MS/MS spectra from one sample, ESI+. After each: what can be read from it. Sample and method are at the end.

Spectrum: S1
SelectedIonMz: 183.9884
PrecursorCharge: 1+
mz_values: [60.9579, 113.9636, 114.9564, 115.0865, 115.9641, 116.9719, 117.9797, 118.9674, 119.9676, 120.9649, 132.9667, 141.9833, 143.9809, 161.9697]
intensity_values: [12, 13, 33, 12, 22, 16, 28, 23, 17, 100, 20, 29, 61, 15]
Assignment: Reads as inorganic or metal-containing ion. Estimated probability 0.80. Observed at 735 s.

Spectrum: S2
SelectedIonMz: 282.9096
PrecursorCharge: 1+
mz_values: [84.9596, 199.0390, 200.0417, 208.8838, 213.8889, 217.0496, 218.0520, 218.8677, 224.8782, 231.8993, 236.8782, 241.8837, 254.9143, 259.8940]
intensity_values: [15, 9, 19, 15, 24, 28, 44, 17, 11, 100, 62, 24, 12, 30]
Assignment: Reads as inorganic or metal-containing ion. Estimated probability 0.80. Observed at 736 s.

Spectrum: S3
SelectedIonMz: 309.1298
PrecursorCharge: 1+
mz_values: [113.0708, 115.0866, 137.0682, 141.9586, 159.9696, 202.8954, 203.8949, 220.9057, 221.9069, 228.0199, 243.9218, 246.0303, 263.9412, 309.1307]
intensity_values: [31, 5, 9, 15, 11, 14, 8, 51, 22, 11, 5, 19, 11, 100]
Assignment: By mass alone: 115.0866 C5H11N2O+, 113.0708 C5H9N2O+. Observed at 736 s.

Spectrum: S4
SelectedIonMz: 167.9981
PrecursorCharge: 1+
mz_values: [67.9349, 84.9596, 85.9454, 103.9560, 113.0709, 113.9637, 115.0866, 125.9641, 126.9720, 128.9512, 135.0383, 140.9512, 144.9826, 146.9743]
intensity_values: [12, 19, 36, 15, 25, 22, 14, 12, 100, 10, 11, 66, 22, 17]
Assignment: Reads as inorganic or metal-containing ion. Estimated probability 0.80. Observed at 737 s.

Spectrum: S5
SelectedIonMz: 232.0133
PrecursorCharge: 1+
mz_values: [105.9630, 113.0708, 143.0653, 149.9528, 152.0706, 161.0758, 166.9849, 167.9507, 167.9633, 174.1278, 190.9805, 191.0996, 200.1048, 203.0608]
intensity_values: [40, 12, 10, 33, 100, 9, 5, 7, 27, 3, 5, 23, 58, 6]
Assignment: No confident match or formula. Observed at 737 s.

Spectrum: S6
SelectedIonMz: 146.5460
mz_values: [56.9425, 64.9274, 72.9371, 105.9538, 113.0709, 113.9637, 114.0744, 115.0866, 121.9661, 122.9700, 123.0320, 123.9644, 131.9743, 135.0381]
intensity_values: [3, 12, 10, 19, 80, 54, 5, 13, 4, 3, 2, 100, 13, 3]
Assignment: Reads as inorganic or metal-containing ion. Estimated probability 0.80. Observed at 737 s.

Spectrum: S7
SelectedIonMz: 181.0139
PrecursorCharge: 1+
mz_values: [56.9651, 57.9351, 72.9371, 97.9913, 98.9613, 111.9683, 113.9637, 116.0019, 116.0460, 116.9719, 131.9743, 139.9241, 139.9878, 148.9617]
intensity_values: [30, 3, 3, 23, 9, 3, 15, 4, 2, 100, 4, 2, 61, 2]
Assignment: Reads as inorganic or metal-containing ion. Estimated probability 0.80. Observed at 737 s.

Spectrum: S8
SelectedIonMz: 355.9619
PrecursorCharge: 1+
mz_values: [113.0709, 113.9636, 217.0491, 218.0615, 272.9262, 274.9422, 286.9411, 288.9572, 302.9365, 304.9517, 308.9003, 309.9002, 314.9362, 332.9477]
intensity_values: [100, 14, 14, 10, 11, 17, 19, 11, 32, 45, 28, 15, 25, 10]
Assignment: Reads as inorganic or metal-containing ion. Estimated probability 0.80. Observed at 738 s.

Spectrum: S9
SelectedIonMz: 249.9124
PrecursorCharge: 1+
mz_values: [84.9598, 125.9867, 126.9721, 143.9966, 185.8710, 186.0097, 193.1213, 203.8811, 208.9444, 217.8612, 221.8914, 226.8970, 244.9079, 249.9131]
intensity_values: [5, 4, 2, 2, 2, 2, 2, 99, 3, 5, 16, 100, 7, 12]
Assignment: Reads as inorganic or metal-containing ion. Estimated probability 0.80. Observed at 739 s.

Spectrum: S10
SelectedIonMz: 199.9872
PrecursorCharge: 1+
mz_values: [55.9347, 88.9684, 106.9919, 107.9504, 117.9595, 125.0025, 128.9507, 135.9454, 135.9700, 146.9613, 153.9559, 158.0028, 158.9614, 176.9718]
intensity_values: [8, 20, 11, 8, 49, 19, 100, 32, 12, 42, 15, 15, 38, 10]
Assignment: Reads as inorganic or metal-containing ion. Estimated probability 0.80. Observed at 740 s.

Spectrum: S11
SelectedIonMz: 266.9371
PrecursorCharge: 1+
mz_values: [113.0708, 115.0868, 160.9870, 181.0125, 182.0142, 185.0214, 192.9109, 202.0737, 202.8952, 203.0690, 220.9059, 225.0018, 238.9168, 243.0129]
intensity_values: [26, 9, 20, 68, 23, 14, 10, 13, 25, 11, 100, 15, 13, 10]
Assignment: Reads as inorganic or metal-containing ion. A better scan would help confirm this. Estimated probability 0.78. Observed at 740 s.

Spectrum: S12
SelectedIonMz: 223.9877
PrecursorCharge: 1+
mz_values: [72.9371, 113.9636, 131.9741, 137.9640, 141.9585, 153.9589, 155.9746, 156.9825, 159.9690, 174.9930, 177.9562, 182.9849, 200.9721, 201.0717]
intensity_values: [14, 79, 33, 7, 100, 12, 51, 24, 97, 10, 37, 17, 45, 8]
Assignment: Reads as inorganic or metal-containing ion. Estimated probability 0.80. Observed at 740 s.

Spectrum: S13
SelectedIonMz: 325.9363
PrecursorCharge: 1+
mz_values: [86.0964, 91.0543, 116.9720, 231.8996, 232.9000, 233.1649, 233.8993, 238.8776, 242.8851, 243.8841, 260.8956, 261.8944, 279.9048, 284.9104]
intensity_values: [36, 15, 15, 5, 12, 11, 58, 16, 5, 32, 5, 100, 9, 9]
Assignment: Reads as inorganic or metal-containing ion. Estimated probability 0.80. Observed at 743 s.

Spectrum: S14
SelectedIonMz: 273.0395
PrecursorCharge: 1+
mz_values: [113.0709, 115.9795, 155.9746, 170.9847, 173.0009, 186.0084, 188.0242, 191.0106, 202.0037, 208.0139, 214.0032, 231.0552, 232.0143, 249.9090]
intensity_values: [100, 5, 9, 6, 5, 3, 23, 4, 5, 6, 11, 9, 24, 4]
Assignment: Probably not a sample metabolite as such: iron adduct ion, FeC8H15N3O4+. Estimated probability 0.88. Observed at 743 s.

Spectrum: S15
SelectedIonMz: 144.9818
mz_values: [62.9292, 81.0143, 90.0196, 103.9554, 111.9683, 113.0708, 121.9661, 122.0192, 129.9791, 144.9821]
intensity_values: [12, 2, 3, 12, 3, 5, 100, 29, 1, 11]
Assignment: Reads as inorganic or metal-containing ion. Estimated probability 0.80. Observed at 744 s.

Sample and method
Species: Ceratotherium simum
Mass spectrometer: Q Exactive
Preparation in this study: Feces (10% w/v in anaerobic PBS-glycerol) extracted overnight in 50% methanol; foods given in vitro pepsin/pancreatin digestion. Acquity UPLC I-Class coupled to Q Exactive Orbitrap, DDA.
Run details: material: feces; extract: 50% methanol; method: LC-MS/MS, Q Exactive, DDA
Project: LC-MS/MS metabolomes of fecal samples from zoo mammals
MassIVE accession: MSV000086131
